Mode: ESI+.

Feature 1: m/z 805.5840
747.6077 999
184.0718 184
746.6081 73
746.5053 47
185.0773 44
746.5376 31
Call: Best ion formula, uncertain: C46H82N2O7P+. Another ion of the same compound would help confirm this. Elutes at 412 s.

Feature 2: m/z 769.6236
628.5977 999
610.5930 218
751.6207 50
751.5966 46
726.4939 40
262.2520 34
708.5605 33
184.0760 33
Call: Composition C44H86N2O6P+; not identified further. Elutes at 442 s.

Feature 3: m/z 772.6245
772.6212 999 C44H87NO7P+ (precursor)
184.0726 152 C5H15NO4P+
631.5659 109 C41H75O4+
770.1700 5
Call: C44H87NO7P+; most likely C44H86NO7P as [M+H]+. No structure assigned. Likely class: Glycerophospholipids. Elutes at 450 s.

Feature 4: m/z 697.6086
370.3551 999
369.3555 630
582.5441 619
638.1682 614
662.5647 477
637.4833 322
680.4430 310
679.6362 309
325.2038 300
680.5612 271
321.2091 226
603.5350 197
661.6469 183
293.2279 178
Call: No confident formula. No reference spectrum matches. Elutes at 480 s.

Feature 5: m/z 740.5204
282.2776 999 C18H36NO+
361.2729 637 C23H37O3+
467.3684 242
467.3905 142
439.3396 116 C26H47O5+
551.5081 110 C38H65NO+•
369.3538 106
350.3398 103 C23H44NO+
453.3716 99
59.0632 88
723.5908 57
722.5327 46
119.0219 44
414.2774 39
Call: C41H75NO8P+; most likely C41H74NO8P as [M+H]+. No structure assigned. A better scan would help confirm this. Elutes at 502 s.
Ranked candidates for C41H74NO8P [M+H]+: 0.37 CCC=CCC=CCC=CCC=CCCCCCCC(=O)OCC(O)COP(=O)(O)OCCNC(=O)CCCCCCCCCCCCCCC | 0.63 other

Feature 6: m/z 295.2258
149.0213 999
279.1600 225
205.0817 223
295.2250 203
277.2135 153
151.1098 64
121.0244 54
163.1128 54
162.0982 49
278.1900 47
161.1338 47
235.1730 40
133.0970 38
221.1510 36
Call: Best ion formula, uncertain: C18H31O3+. The call may need more than this one scan. Much of the strong signal is not assigned to this ion. Elutes at 511 s.

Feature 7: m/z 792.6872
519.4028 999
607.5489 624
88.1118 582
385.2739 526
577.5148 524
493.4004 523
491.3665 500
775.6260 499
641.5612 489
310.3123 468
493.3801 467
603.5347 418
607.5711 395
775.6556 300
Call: Precursor loses NH3 to 775.6556. Low-mass fragments fit 88.1118 C5H14N+. No confident formula. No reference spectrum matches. Elutes at 513 s.

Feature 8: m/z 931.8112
632.4987 999 C39H68O6+•
631.4962 531
604.5397 448
896.7429 438
578.5283 352
914.7661 317
603.5316 221
577.5252 184 C36H69N2O3+
614.4871 154
293.2105 98 C18H29O3+
878.7488 86
640.5002 79
878.7188 72
59.0634 64
Call: Best ion formula, uncertain: C57H107N2O7+. Another ion of the same compound would help confirm this. Elutes at 537 s.

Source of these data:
Run type: pooled QC
Method: QTOF positive mode
Dataset: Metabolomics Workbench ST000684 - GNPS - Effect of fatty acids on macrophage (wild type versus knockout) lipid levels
